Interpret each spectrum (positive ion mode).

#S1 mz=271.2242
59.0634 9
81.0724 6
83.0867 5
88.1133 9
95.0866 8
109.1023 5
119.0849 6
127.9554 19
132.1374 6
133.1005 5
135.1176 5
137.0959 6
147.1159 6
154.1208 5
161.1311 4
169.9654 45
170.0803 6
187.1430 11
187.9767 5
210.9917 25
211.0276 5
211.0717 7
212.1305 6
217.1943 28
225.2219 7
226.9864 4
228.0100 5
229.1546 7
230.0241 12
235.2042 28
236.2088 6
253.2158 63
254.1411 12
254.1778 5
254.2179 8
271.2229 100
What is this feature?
No confident formula. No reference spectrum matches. It comes off at 14.1 min.

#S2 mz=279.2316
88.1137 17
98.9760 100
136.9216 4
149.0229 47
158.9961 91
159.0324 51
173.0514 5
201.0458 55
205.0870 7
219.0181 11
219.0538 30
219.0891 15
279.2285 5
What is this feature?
Best ion formula, uncertain: C18H31O2+. May be an in-source fragment. Some main peaks are unassigned, so the spectrum may be mixed. It comes off at 17.9 min.

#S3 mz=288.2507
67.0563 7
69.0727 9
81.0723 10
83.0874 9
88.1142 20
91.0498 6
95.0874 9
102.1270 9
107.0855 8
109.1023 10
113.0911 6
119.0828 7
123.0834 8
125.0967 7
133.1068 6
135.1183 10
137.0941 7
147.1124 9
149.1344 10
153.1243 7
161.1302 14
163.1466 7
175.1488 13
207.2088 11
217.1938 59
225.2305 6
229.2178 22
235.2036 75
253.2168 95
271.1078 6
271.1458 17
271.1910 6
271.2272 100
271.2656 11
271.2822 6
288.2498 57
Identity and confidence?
Fragments with one fitting formula: 102.1270 C6H16N+. No confident formula. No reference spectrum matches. It comes off at 17.9 min.

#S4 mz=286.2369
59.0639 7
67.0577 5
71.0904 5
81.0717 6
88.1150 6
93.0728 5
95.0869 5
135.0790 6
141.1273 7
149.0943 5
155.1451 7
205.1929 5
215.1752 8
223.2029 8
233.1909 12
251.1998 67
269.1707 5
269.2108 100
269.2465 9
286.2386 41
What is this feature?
Likely formula C16H28O3 ([M+NH4]+, ion C16H32NO3+). A better scan would help confirm this. It comes off at 17.9 min.
Fragment ions: 141.1273: C9H17O+ | 251.1998: C16H27O2+ loss of H2O + NH3 | 269.2108: C16H29O3+ loss of NH3 | 286.2386: C16H32NO3+ (precursor)

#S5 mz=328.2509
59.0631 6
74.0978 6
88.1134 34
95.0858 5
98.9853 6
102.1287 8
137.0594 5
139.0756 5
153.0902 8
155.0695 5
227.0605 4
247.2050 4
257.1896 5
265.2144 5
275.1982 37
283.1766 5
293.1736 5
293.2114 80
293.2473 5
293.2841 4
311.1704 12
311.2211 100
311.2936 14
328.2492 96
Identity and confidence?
Best ion formula, uncertain: C18H34NO4+. It comes off at 17.0 min.
Fragment ions: 95.0858: C7H11+ | 137.0594: C8H9O2+ | 139.0756: C8H11O2+ | 153.0902: C9H13O2+ | 155.0695: C8H11O3+ | 247.2050: C17H27O+ loss of CH7NO3 | 257.1896: C18H25O+ loss of H9NO3 | 265.2144: C17H29O2+ loss of CH5NO2 | 293.2114: C18H29O3+ loss of H2O + NH3 | 311.2211: C18H31O4+ loss of NH3 | 328.2492: C18H34NO4+ (precursor)

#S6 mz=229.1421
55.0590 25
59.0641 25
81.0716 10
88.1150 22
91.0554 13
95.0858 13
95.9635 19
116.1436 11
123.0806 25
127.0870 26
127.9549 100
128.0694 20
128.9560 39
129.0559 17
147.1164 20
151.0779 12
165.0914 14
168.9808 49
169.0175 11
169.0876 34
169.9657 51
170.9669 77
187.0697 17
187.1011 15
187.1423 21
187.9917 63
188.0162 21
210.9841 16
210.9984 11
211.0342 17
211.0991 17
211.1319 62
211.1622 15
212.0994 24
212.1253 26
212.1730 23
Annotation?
Mass differences fit H2O to 211.1319. Fragments with one fitting formula: 123.0806 C8H11O+, 95.0858 C7H11+. No confident formula. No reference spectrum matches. It comes off at 15.0 min.

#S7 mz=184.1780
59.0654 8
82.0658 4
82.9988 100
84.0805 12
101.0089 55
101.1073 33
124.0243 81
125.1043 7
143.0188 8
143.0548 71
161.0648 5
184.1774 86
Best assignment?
No confident formula. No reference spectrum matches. It comes off at 18.0 min.

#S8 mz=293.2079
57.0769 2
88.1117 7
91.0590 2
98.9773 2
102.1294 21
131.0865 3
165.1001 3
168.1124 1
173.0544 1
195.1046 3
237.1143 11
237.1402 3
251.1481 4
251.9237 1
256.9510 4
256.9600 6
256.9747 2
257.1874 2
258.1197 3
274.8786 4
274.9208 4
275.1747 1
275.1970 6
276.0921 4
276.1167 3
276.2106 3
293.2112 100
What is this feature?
Mass differences fit H2O to 275.1970, 2 H2O to 257.1874. Fragments with one fitting formula: 88.1117 C5H14N+. No confident formula. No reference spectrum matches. It comes off at 17.9 min.

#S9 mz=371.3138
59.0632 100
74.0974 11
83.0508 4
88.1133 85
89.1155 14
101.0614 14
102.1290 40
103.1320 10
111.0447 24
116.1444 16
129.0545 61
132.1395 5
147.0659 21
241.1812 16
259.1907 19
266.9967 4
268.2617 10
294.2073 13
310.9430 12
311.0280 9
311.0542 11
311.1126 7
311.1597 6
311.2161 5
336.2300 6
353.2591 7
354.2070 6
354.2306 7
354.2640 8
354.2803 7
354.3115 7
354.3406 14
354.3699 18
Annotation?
Fragments with one fitting formula: 129.0545 C6H9O3+, 111.0447 C6H7O2+. No confident formula. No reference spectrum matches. It comes off at 13.5 min.

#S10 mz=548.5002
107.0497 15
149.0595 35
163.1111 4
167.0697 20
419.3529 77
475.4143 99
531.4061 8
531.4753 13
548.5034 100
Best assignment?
Likely Irganox 1076, CCCCCCCCCCCCCCCCCCOC(=O)CCc1cc(C(C)(C)C)c(O)c(C(C)(C)C)c1 or a close isomer (C35H62O3, [M+NH4]+). Class: Fatty Acyls. It comes off at 17.6 min.
Fragment ions: 107.0497: C7H7O+ | 149.0595: C9H9O2+ | 163.1111: C11H15O+ | 167.0697: C9H11O3+ | 419.3529: C27H47O3+ | 475.4143: C31H55O3+ loss of C4H11N | 531.4753: C35H63O3+ loss of NH3 | 548.5034: C35H66NO3+ (precursor)
Possible structures for C35H62O3 [M+NH4]+ (probability): Irganox 1076, CCCCCCCCCCCCCCCCCCOC(=O)CCc1cc(C(C)(C)C)c(O)c(C(C)(C)C)c1, p=0.39 | octadecyl 3-(2,3-ditert-butyl-4-hydroxyphenyl)propanoate, CCCCCCCCCCCCCCCCCCOC(=O)CCc1ccc(O)c(C(C)(C)C)c1C(C)(C)C, p=0.03 | none of these, p=0.58

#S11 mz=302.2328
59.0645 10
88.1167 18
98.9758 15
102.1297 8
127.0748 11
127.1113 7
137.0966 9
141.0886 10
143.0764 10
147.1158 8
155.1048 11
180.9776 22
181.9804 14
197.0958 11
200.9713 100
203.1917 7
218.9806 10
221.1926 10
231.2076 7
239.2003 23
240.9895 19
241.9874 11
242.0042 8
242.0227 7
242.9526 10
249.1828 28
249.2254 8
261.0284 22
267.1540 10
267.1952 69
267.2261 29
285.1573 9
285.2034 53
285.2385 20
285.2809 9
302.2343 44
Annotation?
Best ion formula, uncertain: C16H32NO4+. Some main peaks are unassigned, so the spectrum may be mixed. It comes off at 18.0 min.

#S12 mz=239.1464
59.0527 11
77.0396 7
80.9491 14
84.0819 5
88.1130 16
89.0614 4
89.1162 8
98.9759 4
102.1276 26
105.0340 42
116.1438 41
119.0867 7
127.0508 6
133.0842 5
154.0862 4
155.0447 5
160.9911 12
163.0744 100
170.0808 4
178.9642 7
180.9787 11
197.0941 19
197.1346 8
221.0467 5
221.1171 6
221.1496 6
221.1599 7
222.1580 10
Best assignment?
Fragments with one fitting formula: 116.1438 C7H18N+, 102.1276 C6H16N+. No confident formula. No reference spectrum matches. It comes off at 15.5 min.

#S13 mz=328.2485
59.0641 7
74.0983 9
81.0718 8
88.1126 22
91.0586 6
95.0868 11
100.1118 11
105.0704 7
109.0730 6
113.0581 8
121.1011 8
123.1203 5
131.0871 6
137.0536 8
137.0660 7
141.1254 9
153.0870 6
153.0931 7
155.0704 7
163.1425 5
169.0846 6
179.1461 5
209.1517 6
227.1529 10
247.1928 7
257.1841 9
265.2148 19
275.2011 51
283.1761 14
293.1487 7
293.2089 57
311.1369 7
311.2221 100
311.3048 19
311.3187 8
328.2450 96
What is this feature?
Mass differences fit NH3 to 311.2221. Tentative formulas, best first: C18H34NO4+ (58% of fragment height). Under C18H34NO4+: peaks explained: 311.2221 C18H31O4+, 293.2089 C18H29O3+, 275.2011 C18H27O2+, 265.2148 C17H29O2+, 169.0846 C9H13O3+, 155.0704 C8H11O3+, 121.1011 C9H13+, 105.0704 C8H9+. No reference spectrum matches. It comes off at 17.9 min.

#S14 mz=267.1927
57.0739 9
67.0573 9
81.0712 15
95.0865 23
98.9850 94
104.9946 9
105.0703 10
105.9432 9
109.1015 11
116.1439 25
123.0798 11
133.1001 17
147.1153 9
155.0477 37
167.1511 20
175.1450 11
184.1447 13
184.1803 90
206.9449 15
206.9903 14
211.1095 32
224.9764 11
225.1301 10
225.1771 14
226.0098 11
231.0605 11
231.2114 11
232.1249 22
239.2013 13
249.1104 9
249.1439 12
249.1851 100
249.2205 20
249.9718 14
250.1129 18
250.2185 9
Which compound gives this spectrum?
Fragments with one fitting formula: 133.1001 C10H13+, 116.1439 C7H18N+. No confident formula. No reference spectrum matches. It comes off at 15.7 min.

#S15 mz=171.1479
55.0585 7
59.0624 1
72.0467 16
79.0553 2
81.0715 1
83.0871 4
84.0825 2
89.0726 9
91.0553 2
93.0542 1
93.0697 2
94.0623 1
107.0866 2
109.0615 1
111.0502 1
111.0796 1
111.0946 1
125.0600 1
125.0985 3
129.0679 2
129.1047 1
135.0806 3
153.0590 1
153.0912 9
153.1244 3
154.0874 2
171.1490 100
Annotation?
Likely formula C9H18N2O ([M+H]+, ion C9H19N2O+). It comes off at 18.1 min.

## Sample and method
Study design: Glioblastoma stem-like cells (GSC 8-11) were transduced with lentiviral shRNA against ACADM (two hairpins) or a scrambled control to see how lipid levels change when ACADM is knocked down. Each sample was split into four replicates for lipidomics.
Run type: standard
Material: standard lipid mix
Dataset: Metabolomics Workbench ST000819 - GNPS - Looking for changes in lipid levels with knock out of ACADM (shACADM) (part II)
